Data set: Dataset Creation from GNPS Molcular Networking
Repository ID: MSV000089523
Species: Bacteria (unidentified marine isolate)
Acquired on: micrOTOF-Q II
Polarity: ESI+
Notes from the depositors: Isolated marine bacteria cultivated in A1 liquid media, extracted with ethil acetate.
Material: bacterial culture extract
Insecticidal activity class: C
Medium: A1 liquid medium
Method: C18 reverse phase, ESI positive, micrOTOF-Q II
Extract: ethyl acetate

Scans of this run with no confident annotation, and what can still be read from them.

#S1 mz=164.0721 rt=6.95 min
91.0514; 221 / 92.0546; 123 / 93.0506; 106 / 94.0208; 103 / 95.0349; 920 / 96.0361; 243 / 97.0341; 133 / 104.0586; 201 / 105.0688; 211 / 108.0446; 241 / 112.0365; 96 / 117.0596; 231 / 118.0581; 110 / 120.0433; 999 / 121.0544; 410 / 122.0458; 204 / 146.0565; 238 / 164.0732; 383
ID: Likely formula C9H9NO2 ([M+H]+, ion C9H10NO2+). Confidence 0.74.
Peaks:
- 120.0433 = C7H6NO+
- 108.0446 = C6H6NO+
- 105.0688 = C8H9+

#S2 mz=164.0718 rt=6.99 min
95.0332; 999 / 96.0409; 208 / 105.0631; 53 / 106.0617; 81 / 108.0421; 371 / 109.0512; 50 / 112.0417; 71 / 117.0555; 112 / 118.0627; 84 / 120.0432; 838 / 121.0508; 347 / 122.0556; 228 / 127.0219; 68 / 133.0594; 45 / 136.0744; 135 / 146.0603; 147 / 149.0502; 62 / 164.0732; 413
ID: Likely formula C9H9NO2 ([M+H]+, ion C9H10NO2+). This scan alone may not settle the call. Confidence 0.70.
Peaks:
- 146.0603 = C9H8NO+
- 136.0744 = C8H10NO+
- 120.0432 = C7H6NO+
- 118.0627 = C8H8N+
- 108.0421 = C6H6NO+

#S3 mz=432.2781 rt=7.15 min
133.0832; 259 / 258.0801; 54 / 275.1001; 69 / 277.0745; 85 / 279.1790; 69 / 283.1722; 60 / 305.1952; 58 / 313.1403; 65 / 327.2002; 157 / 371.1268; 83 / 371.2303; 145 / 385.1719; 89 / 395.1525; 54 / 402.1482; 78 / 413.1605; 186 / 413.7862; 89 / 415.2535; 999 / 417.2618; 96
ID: Tentatively Nonaethylene glycol, OCCOCCOCCOCCOCCOCCOCCOCCOCCO (C18H38O10, [M+NH4]+). This scan alone may not settle the call. Confidence 0.58.
Peaks:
- 415.2535 = C18H39O10+
- 327.2002 = C14H31O8+
- 305.1952 = C15H29O6+
- 283.1722 = C12H27O7+
Structure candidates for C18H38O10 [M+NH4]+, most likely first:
- Nonaethylene glycol, OCCOCCOCCOCCOCCOCCOCCOCCOCCO 58%
- something else 42%

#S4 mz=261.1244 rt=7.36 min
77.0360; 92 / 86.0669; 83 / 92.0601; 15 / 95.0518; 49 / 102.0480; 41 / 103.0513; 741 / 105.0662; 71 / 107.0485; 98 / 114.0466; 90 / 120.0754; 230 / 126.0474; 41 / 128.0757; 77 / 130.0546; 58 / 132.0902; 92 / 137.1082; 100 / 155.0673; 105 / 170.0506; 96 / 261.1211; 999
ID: Likely formula C14H16N2O3 ([M+H]+, ion C14H17N2O3+). This scan alone may not settle the call. Confidence 0.74.
Peaks:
- 261.1211 = precursor
- 137.1082 = C8H13N2+
- 107.0485 = C7H7O+
- 105.0662 = C3H9N2O2+
- 103.0513 = C3H7N2O2+

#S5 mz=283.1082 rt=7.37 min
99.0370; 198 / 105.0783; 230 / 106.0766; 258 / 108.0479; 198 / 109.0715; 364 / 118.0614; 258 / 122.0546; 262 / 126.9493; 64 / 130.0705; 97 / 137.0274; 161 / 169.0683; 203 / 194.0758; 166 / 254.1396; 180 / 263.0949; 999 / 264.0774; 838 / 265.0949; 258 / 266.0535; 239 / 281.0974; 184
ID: Tentative composition C14H16N2NaO3+. This ion alone may not settle the call. Some main peaks are unassigned, so the spectrum may be mixed.

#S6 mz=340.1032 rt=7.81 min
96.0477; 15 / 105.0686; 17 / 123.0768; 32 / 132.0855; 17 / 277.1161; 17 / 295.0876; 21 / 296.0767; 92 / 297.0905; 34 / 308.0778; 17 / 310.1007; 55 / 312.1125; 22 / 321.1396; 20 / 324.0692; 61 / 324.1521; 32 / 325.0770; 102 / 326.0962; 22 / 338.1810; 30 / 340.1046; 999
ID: Neutral losses: CH4O to 308.0778.

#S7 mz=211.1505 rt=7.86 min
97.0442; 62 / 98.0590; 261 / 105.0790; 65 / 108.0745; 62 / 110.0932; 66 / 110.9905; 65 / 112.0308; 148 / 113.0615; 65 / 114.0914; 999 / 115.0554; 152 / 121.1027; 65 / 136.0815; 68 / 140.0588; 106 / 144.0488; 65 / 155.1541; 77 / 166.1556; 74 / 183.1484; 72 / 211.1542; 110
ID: No annotation.

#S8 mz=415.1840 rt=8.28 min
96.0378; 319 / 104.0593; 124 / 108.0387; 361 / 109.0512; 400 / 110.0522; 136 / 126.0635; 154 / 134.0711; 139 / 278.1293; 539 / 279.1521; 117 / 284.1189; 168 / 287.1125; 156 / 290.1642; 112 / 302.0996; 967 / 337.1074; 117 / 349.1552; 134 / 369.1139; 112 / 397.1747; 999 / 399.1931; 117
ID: Ranked ion formulas (unconfirmed): C23H25F2N2O3+ (92% of fragment height).

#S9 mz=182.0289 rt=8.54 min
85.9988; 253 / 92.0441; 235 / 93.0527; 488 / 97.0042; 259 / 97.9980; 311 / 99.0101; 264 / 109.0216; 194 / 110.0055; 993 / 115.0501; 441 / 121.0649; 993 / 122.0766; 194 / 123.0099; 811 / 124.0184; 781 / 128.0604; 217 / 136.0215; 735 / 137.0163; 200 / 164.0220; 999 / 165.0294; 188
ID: Neutral losses: CH2O2 to 136.0215. Low-mass fragments fit 93.0527 C3H9O3+.

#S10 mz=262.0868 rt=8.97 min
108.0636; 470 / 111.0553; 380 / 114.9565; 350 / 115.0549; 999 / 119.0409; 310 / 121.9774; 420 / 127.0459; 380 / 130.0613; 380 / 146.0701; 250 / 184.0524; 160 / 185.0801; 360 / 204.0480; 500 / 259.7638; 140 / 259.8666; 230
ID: Low-mass fragments fit 111.0553 C5H7N2O+, 108.0636 C3H10NO3+.

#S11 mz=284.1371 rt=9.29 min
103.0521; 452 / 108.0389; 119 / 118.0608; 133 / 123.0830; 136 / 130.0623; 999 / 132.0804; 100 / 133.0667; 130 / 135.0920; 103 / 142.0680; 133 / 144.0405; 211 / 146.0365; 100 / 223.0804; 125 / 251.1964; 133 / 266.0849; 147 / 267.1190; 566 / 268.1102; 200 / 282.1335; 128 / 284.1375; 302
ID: Ion formula C16H18N3O2+; adduct and structure open. This scan alone may not settle the call.

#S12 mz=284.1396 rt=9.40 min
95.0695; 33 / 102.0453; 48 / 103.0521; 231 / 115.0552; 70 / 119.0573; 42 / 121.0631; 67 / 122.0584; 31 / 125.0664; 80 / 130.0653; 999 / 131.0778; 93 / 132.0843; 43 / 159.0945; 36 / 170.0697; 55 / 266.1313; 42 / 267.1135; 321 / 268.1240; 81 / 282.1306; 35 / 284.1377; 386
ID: Tentatively cyclo(L-Trp-L-Pro), O=C1NC(Cc2c[nH]c3ccccc23)C(=O)N2CCCC12 or a related isomer (C16H17N3O2, [M+H]+). Confidence 0.68.
Peaks:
- 267.1135 = C16H15N2O2+
- 170.0697 = C10H8N3+
- 130.0653 = C9H8N+
- 121.0631 = C8H9O+
- 115.0552 = C9H7+
- 103.0521 = C8H7+
Structure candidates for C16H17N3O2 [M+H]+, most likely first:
- cyclo(L-Trp-L-Pro), O=C1NC(Cc2c[nH]c3ccccc23)C(=O)N2CCCC12 68%
- CC=C1C(=O)NC(Cc2c[nH]c3ccccc23)C(=O)N1C 4%
- O=C1NC(Cc2cc3ccccc3[nH]2)C(=O)N2CCCC12 3%
- something else 25%

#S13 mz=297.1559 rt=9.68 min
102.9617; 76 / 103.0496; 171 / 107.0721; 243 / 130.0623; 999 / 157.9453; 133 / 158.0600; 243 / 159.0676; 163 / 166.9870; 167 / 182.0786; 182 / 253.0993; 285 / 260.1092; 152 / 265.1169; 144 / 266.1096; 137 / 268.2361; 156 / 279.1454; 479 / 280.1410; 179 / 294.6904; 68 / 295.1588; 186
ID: Neutral losses: H2O to 279.1454. Ranked ion formulas (unconfirmed): C13H21N4O4+ (54% of fragment height).

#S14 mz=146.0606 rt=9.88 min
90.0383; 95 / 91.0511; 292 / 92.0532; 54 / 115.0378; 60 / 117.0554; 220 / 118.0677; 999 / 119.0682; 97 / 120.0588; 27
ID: Tentative composition C9H8NO+. This scan alone may not settle the call.

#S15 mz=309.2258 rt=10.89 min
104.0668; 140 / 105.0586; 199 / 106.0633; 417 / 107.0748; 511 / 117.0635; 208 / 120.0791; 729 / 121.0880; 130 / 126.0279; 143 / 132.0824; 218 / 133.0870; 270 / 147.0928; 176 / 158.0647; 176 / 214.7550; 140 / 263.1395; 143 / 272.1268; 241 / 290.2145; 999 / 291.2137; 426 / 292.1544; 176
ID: Neutral losses: H2O to 291.2137. Low-mass fragments fit 117.0635 C4H9N2O2+.

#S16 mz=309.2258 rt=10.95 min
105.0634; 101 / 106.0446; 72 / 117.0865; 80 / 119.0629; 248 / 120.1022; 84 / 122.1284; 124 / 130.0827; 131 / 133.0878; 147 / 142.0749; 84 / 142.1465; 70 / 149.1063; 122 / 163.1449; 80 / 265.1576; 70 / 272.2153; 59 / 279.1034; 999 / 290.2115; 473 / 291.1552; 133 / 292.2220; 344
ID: Low-mass fragments fit 120.1022 C5H14NO2+, 105.0634 C3H9N2O2+.

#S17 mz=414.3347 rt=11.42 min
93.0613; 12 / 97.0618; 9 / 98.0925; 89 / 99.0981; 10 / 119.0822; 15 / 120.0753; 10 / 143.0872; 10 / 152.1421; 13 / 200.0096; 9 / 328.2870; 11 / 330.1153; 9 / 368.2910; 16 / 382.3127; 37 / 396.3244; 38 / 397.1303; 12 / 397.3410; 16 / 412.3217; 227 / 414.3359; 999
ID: Tentative composition C27H44NO2+.

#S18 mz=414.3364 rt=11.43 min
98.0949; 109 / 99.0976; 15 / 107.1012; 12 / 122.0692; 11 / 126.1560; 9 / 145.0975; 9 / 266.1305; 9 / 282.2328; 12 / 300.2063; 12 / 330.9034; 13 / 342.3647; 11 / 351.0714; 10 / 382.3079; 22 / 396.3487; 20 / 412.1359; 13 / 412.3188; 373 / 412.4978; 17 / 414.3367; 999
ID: Likely formula C27H43NO2 ([M+H]+, ion C27H44NO2+).

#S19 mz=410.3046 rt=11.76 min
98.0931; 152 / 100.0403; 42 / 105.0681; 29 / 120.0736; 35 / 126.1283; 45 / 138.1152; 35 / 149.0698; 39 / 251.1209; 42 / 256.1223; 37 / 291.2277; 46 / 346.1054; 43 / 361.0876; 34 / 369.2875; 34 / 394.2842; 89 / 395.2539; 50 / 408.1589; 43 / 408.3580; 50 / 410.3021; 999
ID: Ion formula C27H40NO2+; adduct and structure open. This scan alone may not settle the call.

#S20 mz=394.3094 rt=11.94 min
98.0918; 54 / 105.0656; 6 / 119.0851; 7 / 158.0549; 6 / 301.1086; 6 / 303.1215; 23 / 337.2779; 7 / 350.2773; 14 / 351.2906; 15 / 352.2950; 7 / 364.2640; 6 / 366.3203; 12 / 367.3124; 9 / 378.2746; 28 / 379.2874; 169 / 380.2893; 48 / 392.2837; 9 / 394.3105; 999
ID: Tentative composition C27H40NO+. Confidence 0.84.
Peaks:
- 394.3105 = precursor
- 378.2746 = C26H36NO+
- 119.0851 = C9H11+
Structure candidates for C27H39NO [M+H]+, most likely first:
- CC1CCC2C(C)C3C(CC4C5CCC6=CC(=O)C=CC6(C)C5CCC43C)N2C1 (in silico) 16%
- something else 84%

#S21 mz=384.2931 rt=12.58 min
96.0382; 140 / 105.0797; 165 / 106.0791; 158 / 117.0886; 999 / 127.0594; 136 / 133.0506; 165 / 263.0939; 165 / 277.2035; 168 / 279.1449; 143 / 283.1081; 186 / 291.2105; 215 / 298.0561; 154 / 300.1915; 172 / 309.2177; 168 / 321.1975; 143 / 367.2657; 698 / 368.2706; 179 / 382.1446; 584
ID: Neutral losses: NH3 to 367.2657.

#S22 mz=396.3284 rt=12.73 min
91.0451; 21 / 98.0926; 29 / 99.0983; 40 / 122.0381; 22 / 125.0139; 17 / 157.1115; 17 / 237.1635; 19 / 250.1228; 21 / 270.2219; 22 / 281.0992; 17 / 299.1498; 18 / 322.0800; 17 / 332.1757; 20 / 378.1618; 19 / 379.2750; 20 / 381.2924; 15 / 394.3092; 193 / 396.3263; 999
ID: Tentative composition C27H42NO+. This scan alone may not settle the call.

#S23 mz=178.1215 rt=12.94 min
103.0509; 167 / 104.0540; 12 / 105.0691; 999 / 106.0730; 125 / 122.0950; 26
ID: Ion formula C11H16NO+; adduct and structure open. Likely class: Benzene and substituted derivatives. This scan alone may not settle the call. Confidence 0.93.
Peaks:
- 105.0691 = C8H9+

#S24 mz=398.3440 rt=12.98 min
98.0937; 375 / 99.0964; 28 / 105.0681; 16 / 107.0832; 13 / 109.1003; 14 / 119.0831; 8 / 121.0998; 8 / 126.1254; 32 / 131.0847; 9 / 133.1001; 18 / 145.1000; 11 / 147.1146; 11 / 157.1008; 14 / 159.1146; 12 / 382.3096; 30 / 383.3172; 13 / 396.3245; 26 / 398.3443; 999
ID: Ion formula C27H44NO+; adduct and structure open.

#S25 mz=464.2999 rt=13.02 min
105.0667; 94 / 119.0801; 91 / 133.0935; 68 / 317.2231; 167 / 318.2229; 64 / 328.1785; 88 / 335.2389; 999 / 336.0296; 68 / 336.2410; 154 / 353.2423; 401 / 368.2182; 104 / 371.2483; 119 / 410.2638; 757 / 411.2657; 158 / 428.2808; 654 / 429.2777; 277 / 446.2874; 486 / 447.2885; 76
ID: Likely formula C26H41NO6 ([M+H]+, ion C26H42NO6+). Likely class: Steroids and steroid derivatives. Confidence 0.89.
Peaks:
- 446.2874 = C26H40NO5+
- 428.2808 = C26H38NO4+
- 368.2182 = C23H30NO3+
- 353.2423 = C24H33O2+
- 317.2231 = C24H29+
Structure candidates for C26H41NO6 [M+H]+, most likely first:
- 7-oxo-glycodeoxycholate, CC(CCC(=O)NCC(=O)O)C1CCC2C3C(=O)CC4CC(O)CCC4(C)C3CC(O)C12C 26%
- something else 74%
